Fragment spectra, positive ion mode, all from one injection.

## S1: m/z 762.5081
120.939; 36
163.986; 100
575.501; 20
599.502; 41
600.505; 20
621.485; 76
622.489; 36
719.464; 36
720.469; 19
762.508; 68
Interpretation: The ion is C41H74NNaO8P+. Likely class: Glycerophospholipids. Another ion of the same compound would help confirm this. Eluted at 554 s.
Peaks: 621.485 C39H66NaO4+ | 719.464 C39H69NaO8P+ (loss of C2H5N) | 720.469 C39H70NaO8P+• | 762.508 C41H74NNaO8P+ (precursor)

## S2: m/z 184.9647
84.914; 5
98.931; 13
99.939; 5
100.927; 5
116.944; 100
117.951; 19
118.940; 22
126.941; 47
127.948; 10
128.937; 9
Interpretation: Reads as inorganic or metal-containing ion. Eluted at 562 s.

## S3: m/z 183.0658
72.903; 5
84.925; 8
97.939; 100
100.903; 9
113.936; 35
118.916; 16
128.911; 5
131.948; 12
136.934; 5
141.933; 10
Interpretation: Reads as inorganic or metal-containing ion. Eluted at 587 s.

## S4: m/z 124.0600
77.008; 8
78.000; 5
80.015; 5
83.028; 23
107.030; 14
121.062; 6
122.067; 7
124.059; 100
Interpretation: Best ion formula, uncertain: C2H7N5Na+. A better scan would help confirm this. Eluted at 556 s.

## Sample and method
Sample origin: Chlorophyllum rachodes
Acquired on: impact HD
Extract: methanol
Setting: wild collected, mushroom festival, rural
Material: mushroom fruiting body tissue
Title: Mount Pisgah Mushrooms 2019 Samples
Keywords: Mushrooms, Mount Pisgah
